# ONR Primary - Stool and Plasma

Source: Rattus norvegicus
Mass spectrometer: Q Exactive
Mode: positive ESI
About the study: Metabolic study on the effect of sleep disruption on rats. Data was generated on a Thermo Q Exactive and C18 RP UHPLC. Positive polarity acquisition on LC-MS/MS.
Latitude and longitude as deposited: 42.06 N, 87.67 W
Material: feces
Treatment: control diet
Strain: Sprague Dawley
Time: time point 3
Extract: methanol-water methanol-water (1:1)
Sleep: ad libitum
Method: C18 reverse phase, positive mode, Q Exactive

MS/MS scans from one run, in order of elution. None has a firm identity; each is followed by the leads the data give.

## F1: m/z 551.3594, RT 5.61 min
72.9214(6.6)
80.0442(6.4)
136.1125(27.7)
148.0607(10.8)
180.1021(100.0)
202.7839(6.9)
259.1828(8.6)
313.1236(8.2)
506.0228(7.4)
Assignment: Low-mass fragments fit 148.0607 C5H10NO4+, 136.1125 C9H14N+.

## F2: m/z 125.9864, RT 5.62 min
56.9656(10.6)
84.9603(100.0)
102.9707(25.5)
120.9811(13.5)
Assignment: Reads as calcium adduct ion (CaC3H4NO2+). Estimated probability 0.65.

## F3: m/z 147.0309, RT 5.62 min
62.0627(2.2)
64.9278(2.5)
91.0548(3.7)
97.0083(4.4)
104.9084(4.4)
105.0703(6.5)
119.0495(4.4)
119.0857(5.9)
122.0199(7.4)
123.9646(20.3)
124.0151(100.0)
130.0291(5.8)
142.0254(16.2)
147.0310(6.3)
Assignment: No confident match or formula.

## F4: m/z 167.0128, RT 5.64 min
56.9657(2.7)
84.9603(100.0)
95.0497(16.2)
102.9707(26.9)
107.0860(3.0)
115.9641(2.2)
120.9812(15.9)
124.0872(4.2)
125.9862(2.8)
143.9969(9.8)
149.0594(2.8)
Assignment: Reads as inorganic or metal-containing ion. Estimated probability 0.80.

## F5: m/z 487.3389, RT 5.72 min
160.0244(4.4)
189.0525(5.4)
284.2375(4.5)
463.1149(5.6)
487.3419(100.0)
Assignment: Tentative composition C28H48NaO5+. A better scan would help confirm this.

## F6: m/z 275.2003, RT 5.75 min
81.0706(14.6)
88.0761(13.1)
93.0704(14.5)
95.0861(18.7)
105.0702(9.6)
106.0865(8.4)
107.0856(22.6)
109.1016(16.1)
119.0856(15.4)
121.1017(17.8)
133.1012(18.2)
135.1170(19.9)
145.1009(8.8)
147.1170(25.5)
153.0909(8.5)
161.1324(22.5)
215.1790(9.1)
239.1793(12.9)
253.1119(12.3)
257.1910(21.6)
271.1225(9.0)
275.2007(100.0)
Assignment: Neutral losses: H2O to 257.1910, 2 H2O to 239.1793, C2H4O2 to 215.1790. Low-mass fragments fit 161.1324 C12H17+, 147.1170 C11H15+, 135.1170 C10H15+, 133.1012 C10H13+, 121.1017 C9H13+, 119.0856 C9H11+, 109.1016 C8H13+, 107.0856 C8H11+, 105.0702 C8H9+, 95.0861 C7H11+, 93.0704 C7H9+.

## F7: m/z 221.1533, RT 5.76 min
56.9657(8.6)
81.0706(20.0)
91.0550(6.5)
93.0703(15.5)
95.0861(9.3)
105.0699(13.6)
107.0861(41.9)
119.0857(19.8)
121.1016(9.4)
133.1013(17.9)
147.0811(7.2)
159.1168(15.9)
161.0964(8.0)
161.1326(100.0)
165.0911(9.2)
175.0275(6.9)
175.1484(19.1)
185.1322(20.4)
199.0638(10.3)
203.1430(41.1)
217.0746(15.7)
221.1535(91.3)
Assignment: C14H21O2+; most likely C14H20O2 as [M+H]+. No structure assigned. Estimated probability 0.84.
Assigned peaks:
  81.0706: C6H9+
  91.0550: C7H7+
  93.0703: C7H9+
  95.0861: C7H11+
  105.0699: C8H9+
  107.0861: C8H11+
  119.0857: C9H11+
  121.1016: C9H13+
  133.1013: C10H13+ (C4H8O2 lost)
  147.0811: C10H11O+ (C4H10O lost)
  159.1168: C12H15+ (C2H6O2 lost)
  161.0964: C11H13O+ (C3H8O lost)
  161.1326: C12H17+ (C2H4O2 lost)
  165.0911: C10H13O2+ (C4H8 lost)
  175.1484: C13H19+ (CH2O2 lost)
  185.1322: C14H17+ (2 H2O lost)
  203.1430: C14H19O+ (H2O lost)
  221.1535: precursor

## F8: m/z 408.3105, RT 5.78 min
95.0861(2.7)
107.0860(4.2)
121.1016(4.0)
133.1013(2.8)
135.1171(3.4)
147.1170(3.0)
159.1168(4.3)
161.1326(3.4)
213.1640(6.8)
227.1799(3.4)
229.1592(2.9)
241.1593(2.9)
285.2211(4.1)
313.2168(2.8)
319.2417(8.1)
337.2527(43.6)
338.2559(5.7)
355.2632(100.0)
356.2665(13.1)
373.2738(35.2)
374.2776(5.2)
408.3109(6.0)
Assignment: Tentatively 7alpha-hydroxy-3-oxo-5beta-cholan-24-oate, CC(CCC(=O)O)C1CCC2C3C(O)CC4CC(=O)CCC4(C)C3CCC12C or a related isomer (C24H38O4, [M+NH4]+). Estimated probability 0.68.
Ranked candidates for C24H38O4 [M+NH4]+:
  Apocholic acid, CC(CCC(=O)O)C1CCC2=C3CCC4CC(O)CCC4(C)C3CC(O)C21C, p=30%
  7alpha-hydroxy-3-oxo-5beta-cholan-24-oate, CC(CCC(=O)O)C1CCC2C3C(O)CC4CC(=O)CCC4(C)C3CCC12C, p=12%
  something else, p=58%
Assigned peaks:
  107.0860: C8H11+
  121.1016: C9H13+
  159.1168: C12H15+
  213.1640: C16H21+
  319.2417: C24H31+ (H11NO4 lost)
  337.2527: C24H33O+ (H9NO3 lost)
  355.2632: C24H35O2+ (2 H2O + NH3 lost)
  373.2738: C24H37O3+ (H2O + NH3 lost)
  408.3109: precursor

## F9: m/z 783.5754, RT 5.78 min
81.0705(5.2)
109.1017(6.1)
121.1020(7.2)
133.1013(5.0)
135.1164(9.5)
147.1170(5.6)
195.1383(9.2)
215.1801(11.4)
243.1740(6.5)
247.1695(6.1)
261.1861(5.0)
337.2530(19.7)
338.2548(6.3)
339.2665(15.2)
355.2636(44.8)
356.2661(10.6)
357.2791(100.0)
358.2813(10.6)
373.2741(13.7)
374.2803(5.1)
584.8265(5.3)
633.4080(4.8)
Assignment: Tentative composition C48H79O8+. Estimated probability 0.58.
Ranked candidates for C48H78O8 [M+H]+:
  CC(CCC(=O)O)C1CCC2C3C(O)CC4CC(OC(=O)CCC(C)C5CCC6C7C(O)CC8CC(O)CCC8(C)C7CC(O)C56C)CCC4(C)C3CCC12C, p=8%
  CC(CCC(=O)OC1CCC2(C)C(C1)CC(O)C1C2CC(O)C2(C)C(C(C)CCC(=O)O)CCC12)C1CCC2C3CCC4CC(O)CCC4(C)C3CC(O)C12C, p=3%
  something else, p=89%
Assigned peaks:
  81.0705: C6H9+
  109.1017: C8H13+
  121.1020: C9H13+
  133.1013: C10H13+
  135.1164: C10H15+
  147.1170: C11H15+
  195.1383: C12H19O2+
  215.1801: C16H23+
  243.1740: C17H23O+
  247.1695: C16H23O2+
  261.1861: C17H25O2+
  337.2530: C24H33O+
  355.2636: C24H35O2+
  357.2791: C24H37O2+
  373.2741: C24H37O3+

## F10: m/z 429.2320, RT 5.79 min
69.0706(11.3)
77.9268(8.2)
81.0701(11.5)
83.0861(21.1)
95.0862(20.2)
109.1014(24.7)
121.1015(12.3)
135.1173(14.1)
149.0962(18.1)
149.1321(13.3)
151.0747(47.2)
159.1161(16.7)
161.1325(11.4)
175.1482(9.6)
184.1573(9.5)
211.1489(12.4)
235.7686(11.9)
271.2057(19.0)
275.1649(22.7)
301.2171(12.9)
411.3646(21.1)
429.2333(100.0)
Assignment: Low-mass fragments fit 161.1325 C12H17+, 149.0962 C10H13O+, 135.1173 C10H15+, 121.1015 C9H13+, 109.1014 C8H13+, 95.0862 C7H11+, 83.0861 C6H11+, 81.0701 C6H9+.

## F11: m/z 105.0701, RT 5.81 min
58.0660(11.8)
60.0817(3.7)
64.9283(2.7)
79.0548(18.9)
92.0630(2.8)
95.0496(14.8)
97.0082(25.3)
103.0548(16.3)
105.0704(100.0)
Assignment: Composition C8H9+; not identified further.

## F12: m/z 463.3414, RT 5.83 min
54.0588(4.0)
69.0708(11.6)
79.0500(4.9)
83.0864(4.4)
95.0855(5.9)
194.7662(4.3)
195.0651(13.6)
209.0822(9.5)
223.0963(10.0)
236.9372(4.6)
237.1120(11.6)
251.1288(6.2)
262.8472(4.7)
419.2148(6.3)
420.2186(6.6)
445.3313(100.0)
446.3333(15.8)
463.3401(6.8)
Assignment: Tentative composition C28H47O5+. Estimated probability 0.66.
Assigned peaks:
  69.0708: C5H9+
  83.0864: C6H11+
  95.0855: C7H11+
  195.0651: C10H11O4+
  209.0822: C11H13O4+
  223.0963: C12H15O4+
  237.1120: C13H17O4+
  251.1288: C14H19O4+
  445.3313: C28H45O4+ (H2O lost)
  463.3401: precursor

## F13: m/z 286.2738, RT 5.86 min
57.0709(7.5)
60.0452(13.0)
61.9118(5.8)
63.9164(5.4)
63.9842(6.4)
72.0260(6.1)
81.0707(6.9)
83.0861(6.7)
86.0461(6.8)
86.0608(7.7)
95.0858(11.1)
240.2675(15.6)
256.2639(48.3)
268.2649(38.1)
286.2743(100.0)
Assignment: C17H36NO2+; most likely C17H35NO2 as [M+H]+. No structure assigned. Estimated probability 0.83.
Ranked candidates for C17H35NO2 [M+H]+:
  3-dehydro-15-methylhexadecasphinganine, CC(C)CCCCCCCCCCCC(=O)C(N)CO, p=15%
  2-amino-1-hydroxyheptadecan-3-one, CCCCCCCCCCCCCCC(=O)C(N)CO, p=7%
  something else, p=78%
Assigned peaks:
  57.0709: C4H9+
  60.0452: C2H6NO+
  81.0707: C6H9+
  83.0861: C6H11+
  86.0608: C4H8NO+
  95.0858: C7H11+
  256.2639: C16H34NO+ (CH2O lost)
  268.2649: C17H34NO+ (H2O lost)
  286.2743: precursor

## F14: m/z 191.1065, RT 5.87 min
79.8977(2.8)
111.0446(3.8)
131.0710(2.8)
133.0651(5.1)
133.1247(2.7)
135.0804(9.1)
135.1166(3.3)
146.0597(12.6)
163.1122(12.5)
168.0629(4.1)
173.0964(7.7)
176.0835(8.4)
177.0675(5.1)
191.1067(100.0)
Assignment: Composition C12H15O2+; not identified further. Estimated probability 1.00.
Assigned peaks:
  111.0446: C6H7O2+ (C6H8 lost)
  133.0651: C9H9O+ (C3H6O lost)
  135.0804: C9H11O+ (C3H4O lost)
  135.1166: C10H15+ (C2O2 lost)
  163.1122: C11H15O+ (CO lost)
  173.0964: C12H13O+ (H2O lost)
  176.0835: C11H12O2+•
  191.1067: precursor

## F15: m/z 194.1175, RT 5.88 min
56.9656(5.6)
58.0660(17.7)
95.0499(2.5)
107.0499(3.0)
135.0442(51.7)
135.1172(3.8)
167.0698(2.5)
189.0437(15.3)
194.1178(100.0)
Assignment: [M]+ of C11H16NO2; best candidate, uncertain: (4-carboxyphenyl)methyl-trimethylazanium, C[N+](C)(C)Cc1ccc(C(=O)O)cc1. Estimated probability 0.55.
Ranked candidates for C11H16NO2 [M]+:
  (4-carboxyphenyl)methyl-trimethylazanium, C[N+](C)(C)Cc1ccc(C(=O)O)cc1, p=55%
  (3-carboxyphenyl)methyl-trimethylazanium, C[N+](C)(C)Cc1cccc(C(=O)O)c1, p=6%
  something else, p=39%
Assigned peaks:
  58.0660: C3H8N+
  95.0499: C6H7O+ (C5H9NO lost)
  107.0499: C7H7O+ (C4H9NO lost)
  135.0442: C8H7O2+ (C3H9N lost)
  135.1172: C10H15+ (CHNO2 lost)
  194.1178: precursor

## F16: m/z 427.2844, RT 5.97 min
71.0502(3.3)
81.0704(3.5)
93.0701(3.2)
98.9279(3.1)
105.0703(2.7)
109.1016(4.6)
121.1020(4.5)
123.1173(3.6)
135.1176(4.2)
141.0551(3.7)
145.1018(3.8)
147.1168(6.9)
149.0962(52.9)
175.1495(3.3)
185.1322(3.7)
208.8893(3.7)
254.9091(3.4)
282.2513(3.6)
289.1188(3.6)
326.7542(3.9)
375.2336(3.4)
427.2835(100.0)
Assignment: Tentative composition C27H39O4+. Estimated probability 0.71.
Ranked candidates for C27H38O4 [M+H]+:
  CC(=CCCC(C)=CCCC(C)=CC(=O)CC(C)=CCc1cc(O)cc(C)c1O)CO, p=13%
  CC(C)=CCCC(C)=CCOC(=O)CCC(=O)OC=CC(C)c1cccc(C(C)C)c1, p=9%
  something else, p=78%
Assigned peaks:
  71.0502: C4H7O+
  81.0704: C6H9+
  93.0701: C7H9+
  105.0703: C8H9+
  109.1016: C8H13+
  121.1020: C9H13+
  123.1173: C9H15+
  135.1176: C10H15+
  141.0551: C7H9O3+
  145.1018: C11H13+
  147.1168: C11H15+
  149.0962: C10H13O+
  175.1495: C13H19+
  185.1322: C14H17+
  375.2336: C26H31O2+ (CH8O2 lost)
  427.2835: precursor

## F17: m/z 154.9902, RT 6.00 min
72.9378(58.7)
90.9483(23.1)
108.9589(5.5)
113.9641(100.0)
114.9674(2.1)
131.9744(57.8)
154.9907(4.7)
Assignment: Reads as inorganic or metal-containing ion. Estimated probability 0.80.

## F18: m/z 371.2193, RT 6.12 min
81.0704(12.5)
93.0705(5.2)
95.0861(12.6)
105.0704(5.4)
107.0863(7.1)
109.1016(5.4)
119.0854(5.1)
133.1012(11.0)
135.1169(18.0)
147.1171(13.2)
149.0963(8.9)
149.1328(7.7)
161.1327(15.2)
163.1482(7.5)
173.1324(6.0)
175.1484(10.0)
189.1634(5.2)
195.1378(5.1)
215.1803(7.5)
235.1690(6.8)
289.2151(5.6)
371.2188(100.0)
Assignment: C21H32NaO4+; most likely C21H32O4 as [M+Na]+. No structure assigned. Estimated probability 0.82.
Ranked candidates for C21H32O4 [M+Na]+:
  Alfadolone, CC12CC(=O)C3C(CCC4CC(O)CCC43C)C1CCC2C(=O)CO, p=45%
  17alpha,21-Dihydroxypregnenolone, CC12CCC(O)CC1=CCC1C2CCC2(C)C1CCC2(O)C(=O)CO, p=4%
  something else, p=51%
Assigned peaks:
  81.0704: C6H9+
  93.0705: C7H9+
  95.0861: C7H11+
  105.0704: C8H9+
  107.0863: C8H11+
  109.1016: C8H13+
  119.0854: C9H11+
  133.1012: C10H13+
  135.1169: C10H15+
  147.1171: C11H15+
  149.0963: C10H13O+
  149.1328: C11H17+
  161.1327: C12H17+
  163.1482: C12H19+
  173.1324: C13H17+
  175.1484: C13H19+
  189.1634: C14H21+
  195.1378: C12H19O2+
  215.1803: C16H23+
  235.1690: C15H23O2+
  289.2151: C17H30NaO2+ (C4H2O2 lost)
  371.2188: precursor

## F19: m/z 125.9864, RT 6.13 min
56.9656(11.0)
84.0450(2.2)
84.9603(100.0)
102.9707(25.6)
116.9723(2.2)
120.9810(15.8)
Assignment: Reads as calcium adduct ion (CaC3H4NO2+). Estimated probability 0.65.

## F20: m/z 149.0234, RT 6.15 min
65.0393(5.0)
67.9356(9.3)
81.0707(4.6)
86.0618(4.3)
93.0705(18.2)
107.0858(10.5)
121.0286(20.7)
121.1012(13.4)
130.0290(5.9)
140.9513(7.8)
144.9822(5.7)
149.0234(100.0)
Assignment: Tentative composition C8H5O3+.

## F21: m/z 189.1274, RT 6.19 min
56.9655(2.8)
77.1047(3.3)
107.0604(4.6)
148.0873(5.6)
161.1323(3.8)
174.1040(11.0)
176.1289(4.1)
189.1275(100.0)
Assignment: Composition C13H17O+; not identified further.

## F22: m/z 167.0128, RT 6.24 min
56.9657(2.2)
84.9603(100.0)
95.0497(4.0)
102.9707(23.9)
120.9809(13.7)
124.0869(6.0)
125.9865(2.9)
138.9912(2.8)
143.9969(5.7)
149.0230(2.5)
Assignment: Reads as inorganic or metal-containing ion. Estimated probability 0.80.
